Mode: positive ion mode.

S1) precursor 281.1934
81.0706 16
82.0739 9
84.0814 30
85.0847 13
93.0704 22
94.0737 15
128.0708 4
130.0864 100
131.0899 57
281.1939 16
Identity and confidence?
Low-mass fragments fit 93.0704 C7H9+, 81.0706 C6H9+. No formula scored well. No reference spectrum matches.

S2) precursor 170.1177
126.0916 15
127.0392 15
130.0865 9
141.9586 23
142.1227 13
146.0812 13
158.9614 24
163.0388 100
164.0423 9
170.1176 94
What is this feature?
Ion formula C9H16NO2+; adduct and structure open. Much of the strong signal is not assigned to this ion.

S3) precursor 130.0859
84.0814 100 C5H10N+ loss of CH2O2
96.8627 3
130.0863 19 precursor
Identity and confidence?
Likely formula C6H11NO2 ([M+H]+, ion C6H12NO2+).

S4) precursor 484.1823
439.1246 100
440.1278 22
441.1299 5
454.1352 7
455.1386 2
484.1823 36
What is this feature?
Precursor loses C2H7N to 439.1246. Ranked ion formulas (unconfirmed): C22H30NO11+ (71% of fragment height). Under C22H30NO11+: fragments: 454.1352 C20H24NO11+, 439.1246 C20H23O11+. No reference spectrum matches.

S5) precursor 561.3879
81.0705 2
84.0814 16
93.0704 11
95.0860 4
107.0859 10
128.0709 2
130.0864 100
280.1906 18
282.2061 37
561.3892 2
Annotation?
Low-mass fragments fit 107.0859 C8H11+, 93.0704 C7H9+, 84.0814 C5H10N+. Often a marker: 84.0814 (lysine or pipecolate immonium); isomers are possible. No formula scored well. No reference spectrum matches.

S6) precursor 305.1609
50.8986 1
70.0661 100 C4H8N+
70.9969 1
96.8615 7
99.0444 2
112.0875 45 C5H10N3+
125.1115 1
145.0289 3
177.0555 4
305.1616 27 precursor
Best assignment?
Best ion formula, uncertain: C15H21N4O3+.
Structure candidates for C15H20N4O3 [M+H]+, most likely first: COc1cc(C=CC(=O)NC2CCCN2C(=N)N)ccc1O (in silico), p=0.13 | something else, p=0.87

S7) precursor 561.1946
95.0114 4 C3H4NaO2+
96.8595 2
113.0216 4 C3H6NaO3+
185.0425 7 C6H10NaO5+
201.0379 5 C6H10NaO6+
202.0612 9 C10H11NaO3+•
203.0533 7 C6H12NaO6+
203.0698 2 C10H12NaO3+
351.1212 2 C19H20NaO5+
561.1965 100 precursor
What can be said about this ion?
[M+Na]+ of C26H34O12; a weak lead is COc1cc(C(OC2OC(CO)C(O)C(O)C2O)C(CO)Oc2ccc(C=CCO)cc2OC)ccc1O or something close to it.
Structure candidates for C26H34O12 [M+Na]+, most likely first: COc1cc(C(OC2OC(CO)C(O)C(O)C2O)C(CO)Oc2ccc(C=CCO)cc2OC)ccc1O, p=0.23 | COc1ccc(C(OC2OC(CO)C(O)C(O)C2O)C(CO)Oc2ccc(C=CCO)cc2OC)cc1O, p=0.10 | Citrusin A, COc1cc(C=CCO)ccc1OC(CO)C(O)c1ccc(OC2OC(CO)C(O)C(O)C2O)c(OC)c1, p=0.06 | COc1cc(C(O)C(COC2OC(CO)C(O)C(O)C2O)Oc2ccc(C=CCO)cc2OC)ccc1O, p=0.05 | something else, p=0.56

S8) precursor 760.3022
146.0812 63
227.1277 24
272.1854 11
406.2434 23 C19H36NO8+
434.2021 100
435.2053 22
439.1573 34
455.1314 12 C16H25NO14+•
462.2332 23
760.3016 14 precursor
Which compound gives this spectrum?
Ion formula C34H50NO18+; adduct and structure open. This scan alone may not settle the call.

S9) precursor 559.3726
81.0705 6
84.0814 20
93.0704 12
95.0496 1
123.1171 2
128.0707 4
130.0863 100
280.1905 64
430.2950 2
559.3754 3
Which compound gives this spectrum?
Possibly a dimer of the ion at 280.1905. Low-mass fragments fit 93.0704 C7H9+, 84.0814 C5H10N+, 81.0705 C6H9+. Often a marker: 84.0814 (lysine or pipecolate immonium); isomers are possible. Ranked ion formulas (unconfirmed): C30H52N2NaO6+ (100% of fragment height). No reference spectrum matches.

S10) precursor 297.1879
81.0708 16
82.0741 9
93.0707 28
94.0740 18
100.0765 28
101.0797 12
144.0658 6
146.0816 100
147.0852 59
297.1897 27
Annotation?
Low-mass fragments fit 93.0707 C7H9+, 81.0708 C6H9+. No formula scored well. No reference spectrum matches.

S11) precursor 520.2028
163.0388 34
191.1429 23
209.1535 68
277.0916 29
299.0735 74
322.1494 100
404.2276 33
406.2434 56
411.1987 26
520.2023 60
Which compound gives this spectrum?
Ion formula C22H34NO13+; adduct and structure open. This scan alone may not settle the call.

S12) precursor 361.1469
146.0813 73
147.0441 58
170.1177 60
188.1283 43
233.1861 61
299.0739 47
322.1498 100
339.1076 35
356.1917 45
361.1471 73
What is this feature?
Ion formula C14H26NaO9+; adduct and structure open. This ion alone may not settle the call. Much of the strong signal is not assigned to this ion.

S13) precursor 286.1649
126.0916 10 C7H12NO+
130.0864 14 C6H12NO2+
141.9587 12
146.0812 100 C6H12NO3+
163.0389 18
182.9852 11
231.1227 37 C11H19O5+ loss of C3H5N
241.1070 9 C12H17O5+ loss of C2H7N
263.0889 10
286.1648 11 precursor
Identity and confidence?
Best ion formula, uncertain: C14H24NO5+.

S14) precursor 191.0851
72.0455 22 C3H6NO+
103.0220 49 C4H7OS+ loss of C3H8N2O
114.0557 100 C5H8NO2+ loss of C2H7NS
120.0484 72 C4H10NOS+ loss of C3H5NO
131.0867 28
133.1015 55
149.0750 51 C5H13N2OS+ loss of C2H2O
167.9782 24
173.1335 37
191.0850 46 precursor
Annotation?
Best ion formula, uncertain: C7H15N2O2S+. The call may need more than this one scan.
Structure candidates for C7H14N2O2S [M+H]+, most likely first: S-[2-(3-aminopropanoylamino)ethyl] ethanethioate, CC(=O)SCCNC(=O)CCN, p=0.27 | CC(=O)NCCC(=O)SCCN (in silico), p=0.03 | something else, p=0.70

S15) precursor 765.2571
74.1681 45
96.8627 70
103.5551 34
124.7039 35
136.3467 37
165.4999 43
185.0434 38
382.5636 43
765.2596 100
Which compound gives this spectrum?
Ion formula C34H46NaO18+; adduct and structure open. This ion alone may not settle the call. Much of the strong signal is not assigned to this ion.

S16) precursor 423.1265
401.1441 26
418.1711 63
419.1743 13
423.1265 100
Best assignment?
Ion formula C18H24NaO10+; adduct and structure open. This ion alone may not settle the call. Much of the strong signal is not assigned to this ion.

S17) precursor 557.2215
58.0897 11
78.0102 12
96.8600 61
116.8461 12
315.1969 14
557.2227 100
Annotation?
Ion formula C24H38NaO13+; adduct and structure open. This ion alone may not settle the call.

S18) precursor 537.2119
148.0397 35 C8H6NO2+
166.0869 20 C9H12NO2+
172.0399 20 C10H6NO2+
204.0663 100 C11H10NO3+
273.1242 11 C15H17N2O3+
283.1090 14 C16H15N2O3+
301.1191 80 C16H17N2O4+
343.1301 61 C18H19N2O5+
357.1456 37 C19H21N2O5+
375.1568 17 C19H23N2O6+
Which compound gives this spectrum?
Best ion formula, uncertain: C25H33N2O11+.

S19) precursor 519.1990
96.8599 6
110.0971 2
136.0764 3
138.0914 4 C8H12NO+
166.0863 8 C9H12NO2+
172.0396 26 C10H6NO2+
190.0509 3
204.0457 2
204.0659 100 C11H10NO3+
357.1451 29 C19H21N2O5+
What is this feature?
Best ion formula, uncertain: C25H31N2O10+. This ion alone may not settle the call.

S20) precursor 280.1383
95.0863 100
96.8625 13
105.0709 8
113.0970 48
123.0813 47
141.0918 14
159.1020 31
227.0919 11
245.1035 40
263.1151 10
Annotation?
Ranked ion formulas (unconfirmed): C11H22NO7+ (82% of fragment height). Under C11H22NO7+: peaks explained: 263.1151 C11H19O7+, 245.1035 C11H17O6+, 227.0919 C11H15O5+, 159.1020 C8H15O3+, 141.0918 C8H13O2+, 123.0813 C8H11O+, 113.0970 C7H13O+, 105.0709 C8H9+, 95.0863 C7H11+. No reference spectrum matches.

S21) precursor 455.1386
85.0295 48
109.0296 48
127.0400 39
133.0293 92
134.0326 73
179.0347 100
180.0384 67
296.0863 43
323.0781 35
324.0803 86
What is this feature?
Low-mass fragments fit 127.0400 C6H7O3+, 109.0296 C6H5O2+, 85.0295 C4H5O2+. No formula scored well. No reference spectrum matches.

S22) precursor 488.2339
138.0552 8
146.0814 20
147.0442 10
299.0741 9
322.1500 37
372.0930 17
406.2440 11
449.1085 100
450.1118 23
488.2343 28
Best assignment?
Ion formula C19H38NO13+; adduct and structure open. This scan alone may not settle the call. Much of the strong signal is not assigned to this ion.

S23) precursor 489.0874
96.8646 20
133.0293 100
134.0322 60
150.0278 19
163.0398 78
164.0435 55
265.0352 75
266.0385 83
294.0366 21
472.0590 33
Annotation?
Ranked ion formulas (unconfirmed): C20H17N4O11+ (84% of fragment height). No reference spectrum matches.

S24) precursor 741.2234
57.0347 2
71.0503 10 C4H7O+
83.0502 2
85.0294 16 C4H5O2+
111.0450 2
129.0553 5 C6H9O3+
147.0660 1
287.0562 100 C15H11O6+
433.1150 7 C21H21O10+
449.1097 6 C21H21O11+
Which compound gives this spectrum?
[M+H]+ of C33H40O19; a weak lead is CC1OC(Oc2c(-c3ccc(O)cc3)oc3cc(OC4OC(CO)C(O)C(O)C4OC4OC(C)C(O)C(O)C4O)cc(O)c3c2=O)C(O)C(O)C1O or something close to it.
Structure candidates for C33H40O19 [M+H]+, most likely first: Kaempferol-3-Glucoside-2''-Rhamnoside-7-Rhamnoside, CC1OC(Oc2cc(O)c3c(=O)c(OC4OC(CO)C(O)C(O)C4OC4OC(C)C(O)C(O)C4O)c(-c4ccc(O)cc4)oc3c2)C(O)C(O)C1O, p=0.16 | CC1OC(Oc2cc(O)c3c(=O)c(OC4OC(C)C(O)C(O)C4OC4OC(CO)C(O)C(O)C4O)c(-c4ccc(O)cc4)oc3c2)C(O)C(O)C1O, p=0.10 | CC1OC(Oc2c(-c3ccc(O)cc3)oc3cc(OC4OC(CO)C(O)C(O)C4OC4OC(C)C(O)C(O)C4O)cc(O)c3c2=O)C(O)C(O)C1O, p=0.09 | CC1OC(Oc2cc(O)c3c(=O)c(OC4OC(C)C(OC5OC(CO)C(O)C(O)C5O)C(O)C4O)c(-c4ccc(O)cc4)oc3c2)C(O)C(O)C1O, p=0.08 | something else, p=0.57

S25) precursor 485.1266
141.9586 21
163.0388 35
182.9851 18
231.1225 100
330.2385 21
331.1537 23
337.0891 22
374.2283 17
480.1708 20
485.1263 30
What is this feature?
Best ion formula, uncertain: C19H26NaO13+. This scan alone may not settle the call.

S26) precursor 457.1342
295.0812 100 C14H15O7+
296.0847 14
457.1342 29 precursor
Annotation?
Ion formula C20H25O12+; adduct and structure open. This scan alone may not settle the call.

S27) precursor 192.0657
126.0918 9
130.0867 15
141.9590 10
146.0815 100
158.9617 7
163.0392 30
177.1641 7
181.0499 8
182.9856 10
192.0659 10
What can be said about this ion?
No formula scored well. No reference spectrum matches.

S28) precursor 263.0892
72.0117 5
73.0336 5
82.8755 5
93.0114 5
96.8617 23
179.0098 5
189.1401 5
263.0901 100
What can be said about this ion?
Ion formula C12H16NaO5+; adduct and structure open. This ion alone may not settle the call.

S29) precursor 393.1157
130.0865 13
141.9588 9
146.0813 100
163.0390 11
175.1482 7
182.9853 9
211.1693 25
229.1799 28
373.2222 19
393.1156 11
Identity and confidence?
Low-mass fragments fit 146.0813 C6H12NO3+. No formula scored well. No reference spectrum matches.

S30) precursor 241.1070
81.0346 19 C5H5O+
96.8568 23
96.8638 68
117.0705 100 C9H9+
135.0814 15 C9H11O+
145.9203 9
149.0964 12 C10H13O+ loss of C2H4O4
163.0768 23 C10H11O2+ loss of C2H6O3
177.0921 29 C11H13O2+ loss of CH2O2 + H2O
195.1028 29 C11H15O3+ loss of CH2O2
What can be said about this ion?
Tentatively 2-carboxyethyl-5-furanpentanoic acid, O=C(O)CCCCc1ccc(CCC(=O)O)o1 (C12H16O5, [M+H]+).
Structure candidates for C12H16O5 [M+H]+, most likely first: 2-carboxyethyl-5-furanpentanoic acid, O=C(O)CCCCc1ccc(CCC(=O)O)o1, p=0.59 | something else, p=0.41

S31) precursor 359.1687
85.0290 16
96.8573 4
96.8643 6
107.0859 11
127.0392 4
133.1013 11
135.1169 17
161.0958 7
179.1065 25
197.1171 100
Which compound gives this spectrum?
Ion formula C17H27O8+; adduct and structure open.

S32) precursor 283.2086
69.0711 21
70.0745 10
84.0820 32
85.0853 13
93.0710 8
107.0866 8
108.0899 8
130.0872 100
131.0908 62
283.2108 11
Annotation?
Low-mass fragments fit 107.0866 C8H11+, 93.0710 C7H9+. No formula scored well. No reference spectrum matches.

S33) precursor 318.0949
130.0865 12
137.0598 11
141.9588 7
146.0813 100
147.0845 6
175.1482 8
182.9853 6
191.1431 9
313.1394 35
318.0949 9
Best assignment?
Low-mass fragments fit 146.0813 C6H12NO3+. No formula scored well. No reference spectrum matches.

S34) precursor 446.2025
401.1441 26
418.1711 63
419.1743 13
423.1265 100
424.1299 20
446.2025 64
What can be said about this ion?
Ion formula C20H32NO10+; adduct and structure open. This scan alone may not settle the call.
